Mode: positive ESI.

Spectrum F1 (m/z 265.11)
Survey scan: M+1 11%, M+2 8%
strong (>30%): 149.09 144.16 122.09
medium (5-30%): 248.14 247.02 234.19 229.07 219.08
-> Ion formula probably C12H17N4OS+. The call may need more than this one scan. RT 10.7 min. Collision energy 35.

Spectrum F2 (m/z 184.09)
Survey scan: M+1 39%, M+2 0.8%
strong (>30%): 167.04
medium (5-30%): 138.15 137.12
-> Ion formula probably C9H12NO3+. The selected precursor is its M+2 isotope peak. RT 11.2 min. Collision energy 35.

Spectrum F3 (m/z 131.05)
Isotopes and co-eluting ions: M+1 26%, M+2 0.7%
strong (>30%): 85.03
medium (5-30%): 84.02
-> Ion formula probably C5H8NO3+. The selected precursor is its M+1 isotope peak. (p = 0.88). RT 11.2 min. Collision energy 35.

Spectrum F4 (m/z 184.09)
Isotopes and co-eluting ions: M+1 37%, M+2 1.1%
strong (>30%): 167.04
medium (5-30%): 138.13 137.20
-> Ion formula probably C9H12NO3+. The selected precursor is its M+2 isotope peak. RT 11.3 min. Collision energy 35.

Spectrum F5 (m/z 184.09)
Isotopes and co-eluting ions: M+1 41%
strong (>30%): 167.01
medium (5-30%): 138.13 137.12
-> Ion formula probably C9H12NO3+. The selected precursor is its M+2 isotope peak. RT 11.4 min. Collision energy 35.

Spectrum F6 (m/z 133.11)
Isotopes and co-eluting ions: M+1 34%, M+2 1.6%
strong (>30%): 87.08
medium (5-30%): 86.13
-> Ion formula probably C6H14NO2+. The selected precursor is its M+1 isotope peak. (p = 0.89). RT 11.4 min. Collision energy 35.

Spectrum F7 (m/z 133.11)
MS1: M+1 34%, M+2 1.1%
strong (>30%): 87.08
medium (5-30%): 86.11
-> Ion formula probably C6H14NO2+. The selected precursor is its M+1 isotope peak. (p = 0.89). RT 11.4 min. Collision energy 35.

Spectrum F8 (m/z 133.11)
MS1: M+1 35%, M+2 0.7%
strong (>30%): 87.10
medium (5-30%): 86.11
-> Ion formula probably C6H14NO2+. The selected precursor is its M+1 isotope peak. RT 11.4 min. Collision energy 35.

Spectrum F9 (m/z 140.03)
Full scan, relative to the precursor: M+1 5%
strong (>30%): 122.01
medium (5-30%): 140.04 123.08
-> Ion formula probably C6H6NO3+. The call may need more than this one scan. RT 11.6 min. Collision energy 35.

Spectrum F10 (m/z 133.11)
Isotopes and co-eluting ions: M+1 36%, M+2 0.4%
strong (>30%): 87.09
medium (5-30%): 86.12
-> Ion formula probably C6H14NO2+. The selected precursor is its M+1 isotope peak. RT 11.6 min. Collision energy 35.

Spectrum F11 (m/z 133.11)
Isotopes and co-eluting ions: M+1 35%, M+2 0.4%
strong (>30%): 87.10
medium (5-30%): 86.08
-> The ion is C6H14NO2+. The selected precursor is its M+1 isotope peak. RT 11.8 min. Collision energy 35.

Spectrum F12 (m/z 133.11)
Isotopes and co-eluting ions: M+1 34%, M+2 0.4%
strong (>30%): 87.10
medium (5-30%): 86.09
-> The ion is C6H14NO2+. The selected precursor is its M+1 isotope peak. RT 11.8 min. Collision energy 35.

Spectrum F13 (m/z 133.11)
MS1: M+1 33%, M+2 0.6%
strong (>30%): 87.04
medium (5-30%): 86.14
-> The ion is C6H14NO2+. The selected precursor is its M+1 isotope peak. RT 11.9 min. Collision energy 35.

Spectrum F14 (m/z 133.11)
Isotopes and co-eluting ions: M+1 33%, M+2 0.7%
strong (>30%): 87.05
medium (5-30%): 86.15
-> The ion is C6H14NO2+. The selected precursor is its M+1 isotope peak. RT 12.0 min. Collision energy 35.

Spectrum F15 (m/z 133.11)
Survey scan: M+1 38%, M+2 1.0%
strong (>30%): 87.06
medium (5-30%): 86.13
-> The ion is C6H14NO2+. The selected precursor is its M+1 isotope peak. RT 12.0 min. Collision energy 35.

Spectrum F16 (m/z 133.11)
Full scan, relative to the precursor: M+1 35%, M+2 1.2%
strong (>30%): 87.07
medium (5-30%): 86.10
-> The ion is C6H14NO2+. The selected precursor is its M+1 isotope peak. RT 12.1 min. Collision energy 35.

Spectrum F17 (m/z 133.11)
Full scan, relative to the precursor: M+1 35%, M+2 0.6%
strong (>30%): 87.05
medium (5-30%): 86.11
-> The ion is C6H14NO2+. The selected precursor is its M+1 isotope peak. RT 12.1 min. Collision energy 35.

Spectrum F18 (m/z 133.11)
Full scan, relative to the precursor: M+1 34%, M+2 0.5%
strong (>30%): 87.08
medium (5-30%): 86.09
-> The ion is C6H14NO2+. The selected precursor is its M+1 isotope peak. RT 12.1 min. Collision energy 35.

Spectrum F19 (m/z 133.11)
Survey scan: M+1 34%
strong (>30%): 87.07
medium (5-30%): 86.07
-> The ion is C6H14NO2+. The selected precursor is its M+1 isotope peak. RT 12.1 min. Collision energy 35.

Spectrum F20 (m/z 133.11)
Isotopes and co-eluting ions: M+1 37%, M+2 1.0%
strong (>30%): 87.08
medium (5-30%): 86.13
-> The ion is C6H14NO2+. The selected precursor is its M+1 isotope peak. RT 12.2 min. Collision energy 35.

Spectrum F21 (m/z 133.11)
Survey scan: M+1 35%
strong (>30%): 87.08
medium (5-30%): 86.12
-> The ion is C6H14NO2+. The selected precursor is its M+1 isotope peak. RT 12.2 min. Collision energy 35.

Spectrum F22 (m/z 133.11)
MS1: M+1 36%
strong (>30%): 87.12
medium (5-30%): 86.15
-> The ion is C6H14NO2+. The selected precursor is its M+1 isotope peak. RT 12.2 min. Collision energy 35.

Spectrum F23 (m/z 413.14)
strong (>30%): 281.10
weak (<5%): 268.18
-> Reads as siloxane background ion. A better scan would help confirm this. (p = 0.93). RT 16.9 min. Collision energy 35.

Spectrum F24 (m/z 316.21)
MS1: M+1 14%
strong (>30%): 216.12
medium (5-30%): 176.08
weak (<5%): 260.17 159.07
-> Ion formula probably C16H30NO5+. The call may need more than this one scan. (p = 0.83). RT 18.0 min. Collision energy 35.
Chance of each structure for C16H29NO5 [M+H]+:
COC(=O)CCC(=O)OCCN1C(C)(C)CC(O)CC1(C)C, p=0.50
other, p=0.50

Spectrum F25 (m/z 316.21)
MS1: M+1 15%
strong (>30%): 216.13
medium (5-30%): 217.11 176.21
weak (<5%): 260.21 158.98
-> Ion formula probably C16H30NO5+. The call may need more than this one scan. RT 18.0 min. Collision energy 35.

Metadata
Listed for the study as a whole: Physcomitrium patens, blank sample
Mass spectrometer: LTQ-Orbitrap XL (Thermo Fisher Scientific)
Run details: strain: Gransden; treatment: 14C treatment; tissue: gametophore; organism: Physcomitrium patens
Data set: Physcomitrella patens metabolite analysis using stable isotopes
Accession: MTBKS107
